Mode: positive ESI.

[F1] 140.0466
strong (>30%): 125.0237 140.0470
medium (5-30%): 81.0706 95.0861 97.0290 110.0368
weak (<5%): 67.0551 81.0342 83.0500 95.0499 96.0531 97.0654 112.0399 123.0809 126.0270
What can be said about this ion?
Neutral losses: CH2O to 110.0368. Ranked ion formulas (unconfirmed): C3H11NO3P+, score 0.71. RT 9.9 min.

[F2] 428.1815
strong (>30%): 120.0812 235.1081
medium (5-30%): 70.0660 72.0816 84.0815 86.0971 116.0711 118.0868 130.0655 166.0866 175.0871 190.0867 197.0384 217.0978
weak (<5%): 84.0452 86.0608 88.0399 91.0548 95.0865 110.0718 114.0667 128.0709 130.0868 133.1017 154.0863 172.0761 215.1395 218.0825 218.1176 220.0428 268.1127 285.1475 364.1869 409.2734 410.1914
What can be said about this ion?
[M+H]+ of C22H25N3O6; probably Asp-Phe-Phe, NC(CC(=O)O)C(=O)NC(Cc1ccccc1)C(=O)NC(Cc1ccccc1)C(=O)O or a near isomer. Class: Polypeptides. Estimated probability 0.71. RT 9.9 min.
Chance of each structure for C22H25N3O6 [M+H]+: Asp-Phe-Phe, NC(CC(=O)O)C(=O)NC(Cc1ccccc1)C(=O)NC(Cc1ccccc1)C(=O)O, p=0.71; something else, p=0.29

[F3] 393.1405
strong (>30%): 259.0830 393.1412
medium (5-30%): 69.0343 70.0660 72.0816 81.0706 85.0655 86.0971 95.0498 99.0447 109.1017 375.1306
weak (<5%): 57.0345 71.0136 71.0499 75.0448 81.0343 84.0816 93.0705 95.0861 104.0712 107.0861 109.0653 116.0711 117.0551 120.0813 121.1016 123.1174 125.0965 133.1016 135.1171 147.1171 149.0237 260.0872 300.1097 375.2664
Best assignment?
Tentatively COc1cc2c(cc1C)nc1c(=O)[nH]c(=O)nc-1n2CC(O)C(O)C(O)CO or a related isomer (C17H20N4O7, [M+H]+). Class: Pteridines and derivatives. Estimated probability 0.51. RT 9.9 min.

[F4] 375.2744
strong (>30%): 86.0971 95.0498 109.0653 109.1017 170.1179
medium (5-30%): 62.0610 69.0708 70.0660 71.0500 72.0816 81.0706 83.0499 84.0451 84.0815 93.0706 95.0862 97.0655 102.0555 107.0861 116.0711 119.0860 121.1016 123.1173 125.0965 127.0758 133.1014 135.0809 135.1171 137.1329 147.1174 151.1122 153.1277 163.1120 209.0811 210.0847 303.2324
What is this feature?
Small ions: 109.1017 C8H13+, 109.0653 C7H9O+, 95.0498 C6H7O+. RT 10.0 min.

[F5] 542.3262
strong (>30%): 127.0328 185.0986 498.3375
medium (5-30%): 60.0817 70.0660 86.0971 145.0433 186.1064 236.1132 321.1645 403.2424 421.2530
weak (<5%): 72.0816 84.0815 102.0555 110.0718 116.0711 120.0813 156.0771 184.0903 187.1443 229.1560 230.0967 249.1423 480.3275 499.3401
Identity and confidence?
Neutral losses: CO2 to 498.3375. Small ions: 86.0971 C5H12N+, 70.0660 C4H8N+, 60.0817 C3H10N+. RT 9.9 min.

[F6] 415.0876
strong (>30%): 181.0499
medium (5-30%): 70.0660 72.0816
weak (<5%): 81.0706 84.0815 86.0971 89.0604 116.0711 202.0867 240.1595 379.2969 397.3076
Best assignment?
Small ions: 72.0816 C4H10N+, 70.0660 C4H8N+. Ranked ion formulas (unconfirmed): C14H21N2NaO9P+, score 0.28. RT 9.9 min.

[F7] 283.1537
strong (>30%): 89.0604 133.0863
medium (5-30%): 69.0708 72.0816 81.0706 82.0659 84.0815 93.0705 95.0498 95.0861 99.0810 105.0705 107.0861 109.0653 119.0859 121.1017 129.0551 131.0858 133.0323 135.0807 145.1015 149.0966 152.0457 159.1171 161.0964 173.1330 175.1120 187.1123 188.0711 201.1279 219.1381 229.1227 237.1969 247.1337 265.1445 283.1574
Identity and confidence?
Neutral losses: H2O to 265.1445, 2 H2O to 247.1337, 3 H2O to 229.1227, CH2O2 + H2O to 219.1381. Small ions: 89.0604 C4H9O2+, 84.0815 C5H10N+, 81.0706 C6H9+. RT 9.9 min.

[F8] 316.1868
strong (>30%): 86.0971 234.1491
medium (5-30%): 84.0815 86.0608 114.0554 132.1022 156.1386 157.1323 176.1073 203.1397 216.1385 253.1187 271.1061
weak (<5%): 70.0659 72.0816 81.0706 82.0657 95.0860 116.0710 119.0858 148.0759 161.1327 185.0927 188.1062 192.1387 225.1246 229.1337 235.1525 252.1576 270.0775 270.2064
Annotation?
Ion formula probably C14H26N3O5+. This ion alone may not settle the call. RT 9.9 min.

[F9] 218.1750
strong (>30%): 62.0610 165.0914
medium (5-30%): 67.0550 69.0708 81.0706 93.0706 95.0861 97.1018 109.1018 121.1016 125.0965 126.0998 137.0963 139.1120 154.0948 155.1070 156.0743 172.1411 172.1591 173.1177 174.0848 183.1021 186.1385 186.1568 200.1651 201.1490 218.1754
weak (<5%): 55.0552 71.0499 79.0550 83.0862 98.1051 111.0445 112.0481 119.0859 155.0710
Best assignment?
Neutral losses: NH3 to 201.1490, H2O to 200.1651. Ion C11H24NO3+, likely [M+H]+ of C11H23NO3; structure open. Estimated probability 0.77. RT 10.0 min.
Chance of each structure for C11H23NO3 [M+H]+: O=C(CCCCCCCCO)NCCO (in silico), p=0.14; something else, p=0.86

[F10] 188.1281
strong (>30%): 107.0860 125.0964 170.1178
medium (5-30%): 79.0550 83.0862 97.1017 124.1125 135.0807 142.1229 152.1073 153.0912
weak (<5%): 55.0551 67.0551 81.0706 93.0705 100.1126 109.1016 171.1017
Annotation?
Neutral losses: H2O to 170.1178, H2O + NH3 to 153.0912, 2 H2O to 152.1073, CH2O2 to 142.1229. Tentatively 9-amino-9-oxononanoic acid, NC(=O)CCCCCCCC(=O)O (C9H17NO3, [M+H]+). Estimated probability 0.53. RT 10.0 min.
Chance of each structure for C9H17NO3 [M+H]+: 9-amino-9-oxononanoic acid, NC(=O)CCCCCCCC(=O)O, p=0.53; 8-amino-7-oxononanoic acid, CC(N)C(=O)CCCCCC(=O)O, p=0.07; 8-amino-2-methyl-8-oxooctanoic acid, CC(CCCCCC(N)=O)C(=O)O, p=0.05; something else, p=0.35

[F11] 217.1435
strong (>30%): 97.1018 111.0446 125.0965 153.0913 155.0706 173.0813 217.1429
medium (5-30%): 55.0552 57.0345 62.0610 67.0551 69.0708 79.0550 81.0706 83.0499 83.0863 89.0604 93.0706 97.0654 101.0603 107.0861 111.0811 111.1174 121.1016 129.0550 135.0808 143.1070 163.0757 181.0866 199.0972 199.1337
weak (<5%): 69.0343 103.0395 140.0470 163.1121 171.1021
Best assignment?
Tentatively 10-Methoxy-10-oxodecanoic acid, COC(=O)CCCCCCCCC(=O)O or a related isomer (C11H20O4, [M+H]+). Estimated probability 0.52. RT 9.9 min.

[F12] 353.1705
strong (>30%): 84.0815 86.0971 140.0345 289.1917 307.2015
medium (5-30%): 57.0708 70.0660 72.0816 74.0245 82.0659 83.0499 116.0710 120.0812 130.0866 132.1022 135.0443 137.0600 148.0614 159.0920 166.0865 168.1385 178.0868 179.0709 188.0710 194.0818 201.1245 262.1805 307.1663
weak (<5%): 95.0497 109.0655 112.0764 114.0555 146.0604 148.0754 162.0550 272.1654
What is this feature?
Neutral losses: CH2O2 to 307.1663. Ion C17H25N2O6+, likely [M+H]+ of C17H24N2O6; structure open. Estimated probability 0.75. RT 9.9 min.

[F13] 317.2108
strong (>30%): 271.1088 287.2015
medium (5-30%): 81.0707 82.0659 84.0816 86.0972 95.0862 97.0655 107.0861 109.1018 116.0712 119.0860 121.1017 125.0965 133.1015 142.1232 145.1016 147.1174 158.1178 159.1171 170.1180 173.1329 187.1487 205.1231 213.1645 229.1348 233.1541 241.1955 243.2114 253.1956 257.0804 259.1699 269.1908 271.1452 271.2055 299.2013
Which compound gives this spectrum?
Neutral losses: H2O to 299.2013, CH2O to 287.2015, CH2O2 to 271.2055, CH2O2 + H2O to 253.1956. Small ions: 95.0862 C7H11+, 86.0972 C5H12N+, 82.0659 C5H8N+. RT 9.9 min.

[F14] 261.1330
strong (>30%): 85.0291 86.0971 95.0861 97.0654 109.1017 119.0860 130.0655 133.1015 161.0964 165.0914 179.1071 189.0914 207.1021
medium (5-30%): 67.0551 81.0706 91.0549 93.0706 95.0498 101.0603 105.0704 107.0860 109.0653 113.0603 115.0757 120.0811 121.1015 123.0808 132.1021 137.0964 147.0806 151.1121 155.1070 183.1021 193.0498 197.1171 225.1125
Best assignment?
Neutral losses: 3 H2O to 207.1021, CH2O2 + H2O to 197.1171, C6H10O4 to 115.0757, C6H12O6 to 81.0706. Small ions: 130.0655 C9H8N+, 97.0654 C6H9O+, 86.0971 C5H12N+. RT 9.9 min.

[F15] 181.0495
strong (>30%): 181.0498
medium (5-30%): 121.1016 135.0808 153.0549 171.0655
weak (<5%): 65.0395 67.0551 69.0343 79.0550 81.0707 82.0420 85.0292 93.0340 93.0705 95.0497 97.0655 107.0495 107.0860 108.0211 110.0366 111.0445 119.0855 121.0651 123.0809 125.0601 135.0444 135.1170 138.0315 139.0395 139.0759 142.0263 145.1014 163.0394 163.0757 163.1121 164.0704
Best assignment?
Neutral losses: H2O to 163.0394, CO to 153.0549, C2H2O to 139.0395, C3H2O3 to 95.0497. Composition C9H9O4+; not identified further. Estimated probability 0.99. RT 9.9 min.

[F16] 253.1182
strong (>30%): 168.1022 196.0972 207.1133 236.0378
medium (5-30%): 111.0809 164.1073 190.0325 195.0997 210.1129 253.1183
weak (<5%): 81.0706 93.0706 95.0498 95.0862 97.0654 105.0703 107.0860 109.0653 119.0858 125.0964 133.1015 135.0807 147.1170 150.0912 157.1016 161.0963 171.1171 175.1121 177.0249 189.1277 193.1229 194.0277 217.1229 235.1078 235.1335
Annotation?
Neutral losses: CH2O2 to 207.1133. Ion C12H17N2O4+, likely [M+H]+ of C12H16N2O4; structure open. A better scan would help confirm this. Estimated probability 0.85. RT 10.0 min.

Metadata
Sample origin: Mus musculus
MS platform: Q-Exactive
Study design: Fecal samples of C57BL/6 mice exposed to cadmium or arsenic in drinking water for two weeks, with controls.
Sample metadata: method: nanoLC Q-Exactive positive DDA; material: feces; medium: drinking water; time: 2 weeks exposure; strain: C57BL/6
Project: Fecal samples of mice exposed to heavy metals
